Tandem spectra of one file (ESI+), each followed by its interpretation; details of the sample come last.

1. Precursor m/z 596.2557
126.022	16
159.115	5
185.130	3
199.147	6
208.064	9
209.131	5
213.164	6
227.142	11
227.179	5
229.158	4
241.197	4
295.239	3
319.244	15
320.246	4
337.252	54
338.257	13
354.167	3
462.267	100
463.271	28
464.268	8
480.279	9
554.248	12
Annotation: [M+H]+ of C26H45NO10S2; a weak lead is 3-Sulfocholyltaurine, CC(CCC(=O)NCCS(=O)(=O)O)C1CCC2C3C(O)CC4CC(OS(=O)(=O)O)CCC4(C)C3CC(O)C12C or something close to it. Observed at 3.9 min.
Chance of each structure for C26H45NO10S2 [M+H]+: 0.40 3-Sulfocholyltaurine, CC(CCC(=O)NCCS(=O)(=O)O)C1CCC2C3C(O)CC4CC(OS(=O)(=O)O)CCC4(C)C3CC(O)C12C; 0.13 CC(CCC(=O)NCCS(=O)(=O)O)C1CCC2C3C(OS(=O)(=O)O)CC4CC(O)CCC4(C)C3CC(O)C12C; 0.06 CC(CCC(=O)NCCS(=O)(=O)O)C1CCC2C3C(OS(=O)(=O)O)C(O)C4CC(O)CCC4(C)C3CCC12C; 0.41 other

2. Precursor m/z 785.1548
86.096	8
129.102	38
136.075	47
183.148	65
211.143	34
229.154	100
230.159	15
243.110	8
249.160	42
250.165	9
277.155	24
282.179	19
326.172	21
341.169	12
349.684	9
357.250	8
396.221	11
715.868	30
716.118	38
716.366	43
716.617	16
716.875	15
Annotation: Fragments with one fitting formula: 136.075 C8H10NO+, 86.096 C5H12N+. Often a marker: 136.075 (tyrosine immonium); isomers are possible. Observed at 3.5 min.

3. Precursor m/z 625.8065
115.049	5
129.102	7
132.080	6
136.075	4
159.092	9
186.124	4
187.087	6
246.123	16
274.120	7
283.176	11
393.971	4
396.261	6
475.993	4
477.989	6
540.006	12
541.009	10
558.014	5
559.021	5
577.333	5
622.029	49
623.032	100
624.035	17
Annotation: Fragments with one fitting formula: 159.092 C10H11N2+, 132.080 C9H10N+, 129.102 C6H13N2O+. Observed at 3.7 min.

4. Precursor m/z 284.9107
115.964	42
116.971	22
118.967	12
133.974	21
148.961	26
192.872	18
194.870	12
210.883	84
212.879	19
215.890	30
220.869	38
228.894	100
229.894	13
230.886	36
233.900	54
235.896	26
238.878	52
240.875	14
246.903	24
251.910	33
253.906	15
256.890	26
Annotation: Likely inorganic or metal-containing ion. Observed at 10.5 min.

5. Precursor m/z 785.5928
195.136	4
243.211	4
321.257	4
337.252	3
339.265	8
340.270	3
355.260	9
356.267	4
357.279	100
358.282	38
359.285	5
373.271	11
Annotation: Composition C48H81O8+; not identified further. This scan alone may not settle the call. Observed at 6.0 min.
Chance of each structure for C24H40O4 [2M+H]+: 0.30 Deoxycholic acid, CC(CCC(=O)O)C1CCC2C3CCC4CC(O)CCC4(C)C3CC(O)C12C; 0.70 other

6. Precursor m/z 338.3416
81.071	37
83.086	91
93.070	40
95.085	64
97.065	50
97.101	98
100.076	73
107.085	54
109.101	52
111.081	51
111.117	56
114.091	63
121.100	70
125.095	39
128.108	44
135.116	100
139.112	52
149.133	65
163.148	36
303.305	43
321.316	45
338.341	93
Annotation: Losses from the precursor: NH3 to 321.316, H2O + NH3 to 303.305. C22H44NO+; most likely C22H43NO as [M+H]+. No structure assigned. Class: Fatty Acyls. Observed at 9.2 min.

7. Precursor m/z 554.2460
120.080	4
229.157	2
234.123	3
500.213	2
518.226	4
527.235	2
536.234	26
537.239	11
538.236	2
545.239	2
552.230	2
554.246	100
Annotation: Losses from the precursor: H2O to 536.234, 2 H2O to 518.226. Fragments with one fitting formula: 120.080 C8H10N+. Often a marker: 120.080 (phenylalanine immonium); isomers are possible. Candidate ion formulas, none certain: C33H33FN3O4+, score 0.09. Observed at 4.0 min.

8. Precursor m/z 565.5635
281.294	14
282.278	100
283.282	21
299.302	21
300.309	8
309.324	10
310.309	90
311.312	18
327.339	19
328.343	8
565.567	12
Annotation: Likely N-[2-(hexadecanoylamino)ethyl]octadecanamide, CCCCCCCCCCCCCCCCCC(=O)NCCNC(=O)CCCCCCCCCCCCCCC or a close isomer (C36H72N2O2, [M+H]+). Observed at 9.5 min.
Chance of each structure for C36H72N2O2 [M+H]+: 0.73 N-[2-(hexadecanoylamino)ethyl]octadecanamide, CCCCCCCCCCCCCCCCCC(=O)NCCNC(=O)CCCCCCCCCCCCCCC; 0.27 other

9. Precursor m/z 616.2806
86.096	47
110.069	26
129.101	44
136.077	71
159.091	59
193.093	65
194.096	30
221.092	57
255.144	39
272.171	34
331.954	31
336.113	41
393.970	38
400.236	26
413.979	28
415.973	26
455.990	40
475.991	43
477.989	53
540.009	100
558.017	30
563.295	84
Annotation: Fragments with one fitting formula: 159.091 C10H11N2+, 86.096 C5H12N+. Often a marker: 159.091 (tryptophan immonium), 86.096 (leucine or isoleucine immonium); isomers are possible. Observed at 3.6 min.

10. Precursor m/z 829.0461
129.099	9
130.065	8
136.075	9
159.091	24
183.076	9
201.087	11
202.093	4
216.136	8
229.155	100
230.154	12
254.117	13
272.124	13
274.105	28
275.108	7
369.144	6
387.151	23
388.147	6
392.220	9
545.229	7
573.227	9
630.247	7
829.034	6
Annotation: Fragments with one fitting formula: 159.091 C10H11N2+, 130.065 C9H8N+. Often a marker: 159.091 (tryptophan immonium); isomers are possible. Observed at 4.2 min.

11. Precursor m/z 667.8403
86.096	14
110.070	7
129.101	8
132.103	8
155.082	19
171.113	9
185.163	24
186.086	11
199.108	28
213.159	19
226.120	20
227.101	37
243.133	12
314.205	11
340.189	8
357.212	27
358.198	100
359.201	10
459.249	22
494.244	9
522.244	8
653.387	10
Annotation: Fragments with one fitting formula: 171.113 C8H15N2O2+, 86.096 C5H12N+. Observed at 3.5 min.

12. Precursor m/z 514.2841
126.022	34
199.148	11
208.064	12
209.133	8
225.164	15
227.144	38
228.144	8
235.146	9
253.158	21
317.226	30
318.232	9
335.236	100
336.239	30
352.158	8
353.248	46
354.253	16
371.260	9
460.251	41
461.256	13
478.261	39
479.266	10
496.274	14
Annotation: Losses from the precursor: H2O to 496.274, 2 H2O to 478.261, 3 H2O to 460.251. [M+H]+ of C26H43NO7S, probably 7-oxo-taurodeoxycholate, CC(CCC(=O)NCCS(=O)(=O)O)C1CCC2C3C(=O)CC4CC(O)CCC4(C)C3CC(O)C12C. Observed at 4.1 min.
Chance of each structure for C26H43NO7S [M+H]+: 0.70 7-oxo-taurodeoxycholate, CC(CCC(=O)NCCS(=O)(=O)O)C1CCC2C3C(=O)CC4CC(O)CCC4(C)C3CC(O)C12C; 0.30 other

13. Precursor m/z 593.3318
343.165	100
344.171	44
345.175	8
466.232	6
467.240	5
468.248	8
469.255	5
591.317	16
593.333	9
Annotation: C33H45N4O6+; most likely C33H44N4O6 as [M+H]+. No structure assigned. Observed at 4.2 min.
Chance of each structure for C33H44N4O6 [M+H]+: 0.12 CCC1=C(C)C(=O)NC1CC1=NC(=Cc2[nH]c(CC3NC(=O)C(CC)C3C)c(C)c2CCC(=O)O)C(CCC(=O)O)=C1C (in silico); 0.04 CCC=C(C)C(Cc1[nH]c(C=C2N=C(CC3NC(=O)C(C)=C3CC)C(C)=C2CCC(=O)O)c(CCC(=O)O)c1C)NC=O; 0.84 other

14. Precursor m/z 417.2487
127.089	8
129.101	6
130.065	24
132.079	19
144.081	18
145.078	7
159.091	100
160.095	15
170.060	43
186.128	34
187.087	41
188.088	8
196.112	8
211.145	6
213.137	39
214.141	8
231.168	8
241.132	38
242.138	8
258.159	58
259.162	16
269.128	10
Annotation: Fragment formulas: 258.159 C15H20N3O+, 187.087 C11H11N2O+, 170.060 C11H8NO+, 159.091 C10H11N2+. [M+H]+ of C22H32N4O4; a weak lead is CC(C)CC(NC(=O)C(NC(=O)C(N)Cc1c[nH]c2ccccc12)C(C)C)C(=O)O or something close to it. Observed at 3.7 min.
Chance of each structure for C22H32N4O4 [M+H]+: 0.24 CC(C)CC(NC(=O)C(NC(=O)C(N)Cc1c[nH]c2ccccc12)C(C)C)C(=O)O; 0.07 CCC(C)C(NC(=O)C(NC(=O)C(N)Cc1c[nH]c2ccccc12)C(C)C)C(=O)O; 0.69 other

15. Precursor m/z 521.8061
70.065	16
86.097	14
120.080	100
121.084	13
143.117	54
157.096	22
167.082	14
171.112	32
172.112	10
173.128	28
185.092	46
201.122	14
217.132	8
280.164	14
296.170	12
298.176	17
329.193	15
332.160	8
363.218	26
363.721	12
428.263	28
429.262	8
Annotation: Fragments with one fitting formula: 172.112 C12H14N+, 143.117 C7H15N2O+, 120.080 C8H10N+, 70.065 C4H8N+. Often a marker: 120.080 (phenylalanine immonium), 70.065 (proline immonium); isomers are possible. Observed at 3.6 min.

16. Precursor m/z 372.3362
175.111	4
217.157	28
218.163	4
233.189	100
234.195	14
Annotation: Candidate ion formulas, none certain: C24H42N3+, score 0.19. Observed at 10.5 min.

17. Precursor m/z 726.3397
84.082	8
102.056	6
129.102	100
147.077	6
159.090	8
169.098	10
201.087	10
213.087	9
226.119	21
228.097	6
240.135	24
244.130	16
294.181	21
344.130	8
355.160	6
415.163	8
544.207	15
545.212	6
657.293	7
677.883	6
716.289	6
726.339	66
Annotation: Fragments with one fitting formula: 147.077 C5H11N2O3+, 129.102 C6H13N2O+. Observed at 3.5 min.

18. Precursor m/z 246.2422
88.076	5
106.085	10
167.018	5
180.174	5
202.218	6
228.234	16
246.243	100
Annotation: Composition C14H32NO2+; not identified further. This scan alone may not settle the call. Observed at 4.6 min.

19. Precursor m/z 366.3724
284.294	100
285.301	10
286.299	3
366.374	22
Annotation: [M+H]+ of C24H47NO; a weak lead is N-cyclohexyloctadecanamide, CCCCCCCCCCCCCCCCCC(=O)NC1CCCCC1 or something close to it. Observed at 9.7 min.
Chance of each structure for C24H47NO [M+H]+: 0.66 N-cyclohexyloctadecanamide, CCCCCCCCCCCCCCCCCC(=O)NC1CCCCC1; 0.34 other

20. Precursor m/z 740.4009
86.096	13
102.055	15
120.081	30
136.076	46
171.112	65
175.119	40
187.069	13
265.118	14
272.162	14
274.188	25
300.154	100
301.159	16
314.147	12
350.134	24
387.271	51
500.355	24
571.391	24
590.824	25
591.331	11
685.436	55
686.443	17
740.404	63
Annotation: Fragments with one fitting formula: 136.076 C8H10NO+, 120.081 C8H10N+, 102.055 C4H8NO2+, 86.096 C5H12N+. Often a marker: 136.076 (tyrosine immonium), 120.081 (phenylalanine immonium); isomers are possible. Observed at 3.8 min.

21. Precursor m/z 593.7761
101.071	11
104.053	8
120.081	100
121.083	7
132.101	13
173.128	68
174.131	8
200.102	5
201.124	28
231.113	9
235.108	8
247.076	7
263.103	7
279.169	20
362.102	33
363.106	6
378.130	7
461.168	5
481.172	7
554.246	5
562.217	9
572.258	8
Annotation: Fragments with one fitting formula: 120.081 C8H10N+, 101.071 C4H9N2O+. Often a marker: 120.081 (phenylalanine immonium); isomers are possible. Observed at 4.4 min.

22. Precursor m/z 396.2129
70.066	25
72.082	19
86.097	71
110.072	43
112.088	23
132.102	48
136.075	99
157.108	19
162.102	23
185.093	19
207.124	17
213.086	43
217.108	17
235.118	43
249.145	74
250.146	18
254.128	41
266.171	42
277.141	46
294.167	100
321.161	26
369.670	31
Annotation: Tentative composition C19H30N3O6+. Observed at 3.5 min.

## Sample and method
Species: Mus musculus
Instrument: impact
Preparation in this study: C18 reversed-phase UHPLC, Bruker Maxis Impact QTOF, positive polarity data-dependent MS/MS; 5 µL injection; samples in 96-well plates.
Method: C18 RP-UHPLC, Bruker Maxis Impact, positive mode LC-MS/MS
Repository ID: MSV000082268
